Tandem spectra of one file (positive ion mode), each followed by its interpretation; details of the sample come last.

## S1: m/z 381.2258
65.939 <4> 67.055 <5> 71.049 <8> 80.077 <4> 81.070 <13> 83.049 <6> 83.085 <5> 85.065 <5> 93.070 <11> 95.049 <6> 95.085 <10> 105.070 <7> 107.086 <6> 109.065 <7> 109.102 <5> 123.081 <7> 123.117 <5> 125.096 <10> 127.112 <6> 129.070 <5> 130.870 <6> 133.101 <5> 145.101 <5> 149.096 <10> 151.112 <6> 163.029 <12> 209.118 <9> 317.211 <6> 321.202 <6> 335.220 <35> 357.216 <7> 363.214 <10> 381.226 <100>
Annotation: Tentative composition C19H34NaO6+. Another ion of the same compound would help confirm this. (p = 0.53). Elutes at 4.2 min.
Annotated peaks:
- 67.055 = C5H7+
- 71.049 = C4H7O+
- 81.070 = C6H9+
- 83.049 = C5H7O+
- 83.085 = C6H11+
- 85.065 = C5H9O+
- 93.070 = C7H9+
- 95.049 = C6H7O+
- 95.085 = C7H11+
- 105.070 = C8H9+
- 107.086 = C8H11+
- 109.065 = C7H9O+
- 109.102 = C8H13+
- 123.081 = C8H11O+
- 123.117 = C9H15+
- 125.096 = C8H13O+
- 127.112 = C8H15O+
- 129.070 = C10H9+
- 133.101 = C10H13+
- 145.101 = C11H13+
- 149.096 = C10H13O+
- 151.112 = C10H15O+
- 209.118 = C12H17O3+
- 335.220 = C18H32NaO4+
- 363.214 = C19H32NaO5+
- 381.226 = C19H34NaO6+ precursor

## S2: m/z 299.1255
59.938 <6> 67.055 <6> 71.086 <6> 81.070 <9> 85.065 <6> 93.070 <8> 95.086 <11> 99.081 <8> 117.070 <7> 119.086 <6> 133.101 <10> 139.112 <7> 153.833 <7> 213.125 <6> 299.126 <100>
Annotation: Tentative composition C16H20NaO4+. (p = 0.55). Elutes at 4.2 min.
Annotated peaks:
- 67.055 = C5H7+
- 71.086 = C5H11+
- 81.070 = C6H9+
- 85.065 = C5H9O+
- 93.070 = C7H9+
- 95.086 = C7H11+
- 99.081 = C6H11O+
- 117.070 = C9H9+
- 119.086 = C9H11+
- 133.101 = C10H13+
- 139.112 = C9H15O+
- 213.125 = C13H18NaO+
- 299.126 = C16H20NaO4+ precursor

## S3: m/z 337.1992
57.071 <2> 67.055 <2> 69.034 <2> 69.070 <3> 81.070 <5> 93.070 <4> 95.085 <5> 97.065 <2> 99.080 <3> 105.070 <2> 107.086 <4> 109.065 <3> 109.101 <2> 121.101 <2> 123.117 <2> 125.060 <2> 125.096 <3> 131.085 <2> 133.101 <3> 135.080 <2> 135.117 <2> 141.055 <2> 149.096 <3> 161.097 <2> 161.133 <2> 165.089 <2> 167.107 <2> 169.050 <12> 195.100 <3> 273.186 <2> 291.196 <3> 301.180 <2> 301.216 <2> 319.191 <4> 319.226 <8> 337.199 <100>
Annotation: Tentative composition C17H30NaO5+. This scan alone may not settle the call. (p = 0.71). Elutes at 4.2 min.
Annotated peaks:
- 57.071 = C4H9+
- 67.055 = C5H7+
- 69.034 = C4H5O+
- 69.070 = C5H9+
- 81.070 = C6H9+
- 93.070 = C7H9+
- 95.085 = C7H11+
- 97.065 = C6H9O+
- 99.080 = C6H11O+
- 105.070 = C8H9+
- 107.086 = C8H11+
- 109.065 = C7H9O+
- 109.101 = C8H13+
- 121.101 = C9H13+
- 123.117 = C9H15+
- 125.060 = C7H9O2+
- 125.096 = C8H13O+
- 131.085 = C10H11+
- 133.101 = C10H13+
- 135.080 = C9H11O+
- 135.117 = C10H15+
- 141.055 = C7H9O3+
- 149.096 = C10H13O+
- 161.097 = C11H13O+
- 161.133 = C12H17+
- 165.089 = C8H14NaO2+
- 167.107 = C10H15O2+
- 169.050 = C8H9O4+
- 195.100 = C9H16NaO3+
- 337.199 = C17H30NaO5+ precursor

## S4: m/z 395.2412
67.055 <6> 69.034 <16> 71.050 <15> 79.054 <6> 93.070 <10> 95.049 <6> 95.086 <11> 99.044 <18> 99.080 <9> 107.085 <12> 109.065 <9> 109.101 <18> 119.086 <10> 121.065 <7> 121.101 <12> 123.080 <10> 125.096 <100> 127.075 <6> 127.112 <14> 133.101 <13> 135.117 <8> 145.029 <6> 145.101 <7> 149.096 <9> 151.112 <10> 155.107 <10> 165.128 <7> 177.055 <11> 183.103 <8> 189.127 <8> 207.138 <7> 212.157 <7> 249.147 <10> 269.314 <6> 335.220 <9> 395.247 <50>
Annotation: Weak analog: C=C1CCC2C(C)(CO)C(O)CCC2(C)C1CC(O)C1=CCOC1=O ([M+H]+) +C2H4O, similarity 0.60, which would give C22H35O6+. Fragments with one fitting formula: 155.107 C9H15O2+, 151.112 C10H15O+, 149.096 C10H13O+, 135.117 C10H15+, 133.101 C10H13+, 127.112 C8H15O+, 125.096 C8H13O+, 123.080 C8H11O+, 121.101 C9H13+, 121.065 C8H9O+, 119.086 C9H11+, 109.101 C8H13+, 109.065 C7H9O+, 107.085 C8H11+, 99.080 C6H11O+, 99.044 C5H7O2+, 95.086 C7H11+, 95.049 C6H7O+, 93.070 C7H9+, 79.054 C6H7+, 71.050 C4H7O+, 69.034 C4H5O+, 67.055 C5H7+. Elutes at 4.2 min.

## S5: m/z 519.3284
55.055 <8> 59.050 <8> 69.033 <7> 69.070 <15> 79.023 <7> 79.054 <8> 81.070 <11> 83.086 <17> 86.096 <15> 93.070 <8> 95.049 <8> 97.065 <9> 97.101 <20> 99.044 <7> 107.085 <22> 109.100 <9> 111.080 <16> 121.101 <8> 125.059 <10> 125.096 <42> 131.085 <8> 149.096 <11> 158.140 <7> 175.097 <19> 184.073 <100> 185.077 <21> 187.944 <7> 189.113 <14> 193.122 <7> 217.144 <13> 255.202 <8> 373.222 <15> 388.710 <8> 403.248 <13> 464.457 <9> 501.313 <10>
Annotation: Fragments with one fitting formula: 158.140 C6H16N5+, 131.085 C10H11+, 125.096 C8H13O+, 125.059 C7H9O2+, 121.101 C9H13+, 111.080 C7H11O+, 107.085 C8H11+, 99.044 C5H7O2+, 97.101 C7H13+, 97.065 C6H9O+, 95.049 C6H7O+, 93.070 C7H9+, 86.096 C5H12N+, 83.086 C6H11+, 81.070 C6H9+, 79.054 C6H7+, 69.070 C5H9+, 69.033 C4H5O+, 59.050 C3H7O+, 55.055 C4H7+. Elutes at 4.2 min.

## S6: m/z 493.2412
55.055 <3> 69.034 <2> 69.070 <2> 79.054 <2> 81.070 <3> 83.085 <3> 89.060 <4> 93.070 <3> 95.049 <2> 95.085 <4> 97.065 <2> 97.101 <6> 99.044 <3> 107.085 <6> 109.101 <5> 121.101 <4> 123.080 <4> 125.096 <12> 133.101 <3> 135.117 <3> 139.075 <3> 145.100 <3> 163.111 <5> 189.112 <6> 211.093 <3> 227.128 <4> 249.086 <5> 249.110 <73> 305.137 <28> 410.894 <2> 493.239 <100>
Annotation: Likely formula C24H38O9 ([M+Na]+, ion C24H38NaO9+). (p = 0.83). Elutes at 4.3 min.
Annotated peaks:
- 81.070 = C6H9+
- 83.085 = C6H11+
- 89.060 = C4H9O2+
- 93.070 = C7H9+
- 95.085 = C7H11+
- 97.101 = C7H13+
- 107.085 = C8H11+
- 109.101 = C8H13+
- 121.101 = C9H13+
- 123.080 = C8H11O+
- 125.096 = C8H13O+
- 133.101 = C10H13+
- 135.117 = C10H15+
- 163.111 = C11H15O+
- 189.112 = C9H17O4+
- 227.128 = C12H19O4+
- 249.110 = C12H18NaO4+
- 305.137 = C15H22NaO5+
- 493.239 = C24H38NaO9+ precursor

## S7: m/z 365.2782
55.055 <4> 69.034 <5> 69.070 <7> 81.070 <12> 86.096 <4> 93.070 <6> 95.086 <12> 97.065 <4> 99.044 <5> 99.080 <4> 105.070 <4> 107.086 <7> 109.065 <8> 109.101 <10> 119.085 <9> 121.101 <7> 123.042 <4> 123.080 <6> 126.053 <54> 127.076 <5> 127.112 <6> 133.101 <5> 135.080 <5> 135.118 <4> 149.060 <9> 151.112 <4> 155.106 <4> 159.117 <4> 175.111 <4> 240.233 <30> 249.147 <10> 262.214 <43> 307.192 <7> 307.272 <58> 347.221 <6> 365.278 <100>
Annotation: Likely Lauramidopropyl betaine, CCCCCCCCCCCC(=O)NCCC[N+](C)(C)CC(=O)[O-] or a close isomer (C19H38N2O3, [M+Na]+). (p = 0.87). Elutes at 4.3 min.
Annotated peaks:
- 55.055 = C4H7+
- 69.034 = C4H5O+
- 69.070 = C5H9+
- 81.070 = C6H9+
- 86.096 = C5H12N+
- 93.070 = C7H9+
- 95.086 = C7H11+
- 97.065 = C6H9O+
- 99.044 = C5H7O2+
- 99.080 = C6H11O+
- 105.070 = C8H9+
- 107.086 = C8H11+
- 109.065 = C7H9O+
- 109.101 = C8H13+
- 119.085 = C9H11+
- 121.101 = C9H13+
- 123.042 = C5H8NaO2+
- 123.080 = C8H11O+
- 126.053 = C4H9NNaO2+
- 127.076 = C7H11O2+
- 127.112 = C8H15O+
- 133.101 = C10H13+
- 135.080 = C9H11O+
- 135.118 = C10H15+
- 149.060 = C9H9O2+
- 151.112 = C10H15O+
- 155.106 = C9H15O2+
- 159.117 = C12H15+
- 175.111 = C12H15O+
- 240.233 = C15H30NO+
- 249.147 = C13H22NaO3+
- 262.214 = C15H29NNaO+
- 307.272 = C17H36N2NaO+
- 365.278 = C19H38N2NaO3+ precursor
Candidates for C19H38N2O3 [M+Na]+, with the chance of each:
- Lauramidopropyl betaine, CCCCCCCCCCCC(=O)NCCC[N+](C)(C)CC(=O)[O-] 0.87
- none of these 0.13

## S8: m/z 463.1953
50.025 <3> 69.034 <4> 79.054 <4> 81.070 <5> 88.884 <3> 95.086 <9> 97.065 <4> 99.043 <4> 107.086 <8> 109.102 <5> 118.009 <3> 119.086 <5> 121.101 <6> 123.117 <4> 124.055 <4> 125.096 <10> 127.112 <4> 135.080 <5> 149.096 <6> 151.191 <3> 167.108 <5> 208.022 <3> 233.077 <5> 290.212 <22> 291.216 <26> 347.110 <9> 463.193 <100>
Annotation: Tentative composition C22H32NaO9+. This scan alone may not settle the call. (p = 0.66). Elutes at 4.3 min.
Annotated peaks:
- 69.034 = C4H5O+
- 79.054 = C6H7+
- 81.070 = C6H9+
- 95.086 = C7H11+
- 97.065 = C6H9O+
- 99.043 = C5H7O2+
- 107.086 = C8H11+
- 109.102 = C8H13+
- 119.086 = C9H11+
- 121.101 = C9H13+
- 123.117 = C9H15+
- 125.096 = C8H13O+
- 127.112 = C8H15O+
- 135.080 = C9H11O+
- 149.096 = C10H13O+
- 347.110 = C16H20NaO7+
- 463.193 = C22H32NaO9+ precursor

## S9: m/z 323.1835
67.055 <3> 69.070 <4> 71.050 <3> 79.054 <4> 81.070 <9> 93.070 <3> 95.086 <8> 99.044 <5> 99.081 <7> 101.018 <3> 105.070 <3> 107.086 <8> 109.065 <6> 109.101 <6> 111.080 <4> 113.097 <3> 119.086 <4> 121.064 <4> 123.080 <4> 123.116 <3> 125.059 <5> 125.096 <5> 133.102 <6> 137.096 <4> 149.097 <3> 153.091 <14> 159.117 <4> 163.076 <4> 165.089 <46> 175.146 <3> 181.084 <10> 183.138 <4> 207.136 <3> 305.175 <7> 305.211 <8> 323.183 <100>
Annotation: Fragments with one fitting formula: 159.117 C12H15+, 137.096 C9H13O+, 125.096 C8H13O+, 123.080 C8H11O+, 119.086 C9H11+, 113.097 C7H13O+, 111.080 C7H11O+, 109.101 C8H13+, 109.065 C7H9O+, 107.086 C8H11+, 105.070 C8H9+, 99.081 C6H11O+, 99.044 C5H7O2+, 95.086 C7H11+, 93.070 C7H9+, 81.070 C6H9+, 79.054 C6H7+, 69.070 C5H9+, 67.055 C5H7+. Elutes at 4.3 min.

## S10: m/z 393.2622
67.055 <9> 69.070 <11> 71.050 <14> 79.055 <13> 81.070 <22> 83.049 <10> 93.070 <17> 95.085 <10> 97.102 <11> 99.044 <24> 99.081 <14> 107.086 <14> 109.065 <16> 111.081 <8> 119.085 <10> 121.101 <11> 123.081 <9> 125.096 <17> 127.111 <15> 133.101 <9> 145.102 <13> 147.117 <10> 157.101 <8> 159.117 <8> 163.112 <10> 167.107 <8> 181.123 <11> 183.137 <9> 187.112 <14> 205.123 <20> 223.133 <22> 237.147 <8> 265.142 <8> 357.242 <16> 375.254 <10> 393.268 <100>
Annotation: Neutral losses: 2 H2O to 357.242. Fragments with one fitting formula: 163.112 C11H15O+, 159.117 C12H15+, 157.101 C12H13+, 147.117 C11H15+, 145.102 C11H13+, 133.101 C10H13+, 125.096 C8H13O+, 123.081 C8H11O+, 121.101 C9H13+, 119.085 C9H11+, 111.081 C7H11O+, 109.065 C7H9O+, 107.086 C8H11+, 99.081 C6H11O+, 99.044 C5H7O2+, 97.102 C7H13+, 95.085 C7H11+, 93.070 C7H9+, 83.049 C5H7O+, 81.070 C6H9+, 79.055 C6H7+, 71.050 C4H7O+, 69.070 C5H9+, 67.055 C5H7+. Elutes at 4.3 min.

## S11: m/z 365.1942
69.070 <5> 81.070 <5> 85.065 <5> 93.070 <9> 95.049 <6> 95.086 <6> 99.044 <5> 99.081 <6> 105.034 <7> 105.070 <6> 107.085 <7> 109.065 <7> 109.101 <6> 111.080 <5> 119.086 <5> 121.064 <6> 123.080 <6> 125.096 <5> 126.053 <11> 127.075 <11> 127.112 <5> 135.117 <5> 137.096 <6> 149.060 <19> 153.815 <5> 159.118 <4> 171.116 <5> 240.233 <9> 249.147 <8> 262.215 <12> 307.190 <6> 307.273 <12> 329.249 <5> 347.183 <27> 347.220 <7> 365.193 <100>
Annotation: Tentative composition C18H30NaO6+. (p = 0.53). Elutes at 4.3 min.
Annotated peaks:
- 69.070 = C5H9+
- 81.070 = C6H9+
- 85.065 = C5H9O+
- 93.070 = C7H9+
- 95.049 = C6H7O+
- 95.086 = C7H11+
- 99.044 = C5H7O2+
- 99.081 = C6H11O+
- 105.034 = C7H5O+
- 105.070 = C8H9+
- 107.085 = C8H11+
- 109.065 = C7H9O+
- 109.101 = C8H13+
- 111.080 = C7H11O+
- 119.086 = C9H11+
- 121.064 = C8H9O+
- 123.080 = C8H11O+
- 125.096 = C8H13O+
- 127.075 = C7H11O2+
- 127.112 = C8H15O+
- 135.117 = C10H15+
- 137.096 = C9H13O+
- 149.060 = C9H9O2+
- 171.116 = C13H15+
- 249.147 = C13H22NaO3+
- 307.190 = C18H27O4+
- 347.183 = C18H28NaO5+
- 365.193 = C18H30NaO6+ precursor

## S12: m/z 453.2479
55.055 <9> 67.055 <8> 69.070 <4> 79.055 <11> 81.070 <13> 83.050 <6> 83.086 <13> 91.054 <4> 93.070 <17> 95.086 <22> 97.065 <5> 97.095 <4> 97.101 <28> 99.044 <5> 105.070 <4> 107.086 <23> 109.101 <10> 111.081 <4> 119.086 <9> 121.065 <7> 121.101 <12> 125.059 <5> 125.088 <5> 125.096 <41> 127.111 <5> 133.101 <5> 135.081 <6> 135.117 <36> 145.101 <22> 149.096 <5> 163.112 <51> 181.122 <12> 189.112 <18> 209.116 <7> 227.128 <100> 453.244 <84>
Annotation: Possibly a dimer of the ion at 227.128. Tentative formulas, best first: C24H37O8+ (score 0.77, explains 100%). Under C24H37O8+: peaks explained: 227.128 C12H19O4+, 189.112 C9H17O4+, 181.122 C11H17O2+, 163.112 C11H15O+, 149.096 C10H13O+, 145.101 C11H13+, 135.117 C10H15+, 135.081 C9H11O+, 133.101 C10H13+, 127.111 C8H15O+, 125.096 C8H13O+, 125.059 C7H9O2+, 121.101 C9H13+, 121.065 C8H9O+, 119.086 C9H11+, 111.081 C7H11O+, 109.101 C8H13+, 107.086 C8H11+, 105.070 C8H9+, 99.044 C5H7O2+, 97.101 C7H13+, 97.065 C6H9O+, 95.086 C7H11+, 93.070 C7H9+, 83.086 C6H11+, 83.050 C5H7O+, 81.070 C6H9+, 79.055 C6H7+, 69.070 C5H9+, 67.055 C5H7+, 55.055 C4H7+. Elutes at 4.3 min.

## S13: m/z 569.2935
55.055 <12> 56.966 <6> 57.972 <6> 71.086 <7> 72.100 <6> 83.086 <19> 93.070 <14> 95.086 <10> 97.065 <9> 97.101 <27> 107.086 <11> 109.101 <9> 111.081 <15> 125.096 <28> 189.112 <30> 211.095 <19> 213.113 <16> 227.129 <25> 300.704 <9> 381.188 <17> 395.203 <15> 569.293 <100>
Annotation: Tentative composition C27H46NaO11+. (p = 0.57). Elutes at 4.3 min.
Annotated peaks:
- 55.055 = C4H7+
- 71.086 = C5H11+
- 83.086 = C6H11+
- 93.070 = C7H9+
- 95.086 = C7H11+
- 97.065 = C6H9O+
- 97.101 = C7H13+
- 107.086 = C8H11+
- 109.101 = C8H13+
- 111.081 = C7H11O+
- 125.096 = C8H13O+
- 189.112 = C9H17O4+
- 213.113 = C11H17O4+
- 227.129 = C12H19O4+
- 381.188 = C18H30NaO7+
- 395.203 = C19H32NaO7+
- 569.293 = C27H46NaO11+ precursor

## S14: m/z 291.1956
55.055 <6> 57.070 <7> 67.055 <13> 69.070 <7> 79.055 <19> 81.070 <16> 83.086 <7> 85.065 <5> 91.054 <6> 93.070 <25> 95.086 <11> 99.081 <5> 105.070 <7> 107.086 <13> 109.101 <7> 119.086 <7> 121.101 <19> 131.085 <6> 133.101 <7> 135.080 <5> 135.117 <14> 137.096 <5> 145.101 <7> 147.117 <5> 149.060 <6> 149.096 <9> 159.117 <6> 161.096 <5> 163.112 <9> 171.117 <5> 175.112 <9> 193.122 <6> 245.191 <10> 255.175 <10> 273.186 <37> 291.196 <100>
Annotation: Ion formula C18H27O3+; adduct and structure open. (p = 1.00). Elutes at 4.4 min.
Annotated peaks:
- 55.055 = C4H7+
- 57.070 = C4H9+
- 67.055 = C5H7+
- 69.070 = C5H9+
- 79.055 = C6H7+
- 81.070 = C6H9+
- 83.086 = C6H11+
- 85.065 = C5H9O+
- 91.054 = C7H7+
- 93.070 = C7H9+
- 95.086 = C7H11+
- 99.081 = C6H11O+
- 105.070 = C8H9+
- 107.086 = C8H11+
- 109.101 = C8H13+
- 119.086 = C9H11+
- 121.101 = C9H13+
- 131.085 = C10H11+
- 133.101 = C10H13+
- 135.080 = C9H11O+
- 135.117 = C10H15+
- 137.096 = C9H13O+
- 145.101 = C11H13+
- 147.117 = C11H15+
- 149.060 = C9H9O2+
- 149.096 = C10H13O+
- 159.117 = C12H15+
- 161.096 = C11H13O+
- 163.112 = C11H15O+
- 171.117 = C13H15+
- 175.112 = C12H15O+
- 193.122 = C12H17O2+
- 245.191 = C17H25O+
- 255.175 = C18H23O+
- 291.196 = C18H27O3+ precursor

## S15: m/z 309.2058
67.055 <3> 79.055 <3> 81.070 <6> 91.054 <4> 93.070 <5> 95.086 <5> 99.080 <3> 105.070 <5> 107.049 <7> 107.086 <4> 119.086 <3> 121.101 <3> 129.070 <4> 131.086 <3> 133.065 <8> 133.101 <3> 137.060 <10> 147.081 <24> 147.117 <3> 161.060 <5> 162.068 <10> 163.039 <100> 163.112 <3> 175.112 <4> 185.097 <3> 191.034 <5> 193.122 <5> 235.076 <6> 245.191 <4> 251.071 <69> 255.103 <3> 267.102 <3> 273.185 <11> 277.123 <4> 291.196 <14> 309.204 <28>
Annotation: Tentative composition C18H29O4+. This scan alone may not settle the call. (p = 0.81). Elutes at 4.4 min.
Annotated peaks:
- 81.070 = C6H9+
- 91.054 = C7H7+
- 93.070 = C7H9+
- 95.086 = C7H11+
- 105.070 = C8H9+
- 107.049 = C7H7O+
- 133.065 = C9H9O+
- 137.060 = C8H9O2+
- 147.081 = C10H11O+
- 161.060 = C10H9O2+
- 162.068 = C10H10O2+•
- 163.039 = C9H7O3+
- 175.112 = C12H15O+
- 193.122 = C12H17O2+
- 273.185 = C18H25O2+
- 291.196 = C18H27O3+
- 309.204 = C18H29O4+ precursor

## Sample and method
Organism: Homo sapiens
MS platform: Q Exactive
Study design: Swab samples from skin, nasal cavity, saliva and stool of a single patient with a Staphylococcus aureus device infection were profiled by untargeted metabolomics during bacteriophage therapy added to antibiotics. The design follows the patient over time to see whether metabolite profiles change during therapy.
Run details: method: C18 reverse phase, positive ESI, Q Exactive; treatment: bacteriophage therapy with antibiotics; clinical group: Staphylococcus aureus device infection; material: skin swab; extract: ethanol-water (1:1); time: day 14
Study: Bacteriophage
Tags: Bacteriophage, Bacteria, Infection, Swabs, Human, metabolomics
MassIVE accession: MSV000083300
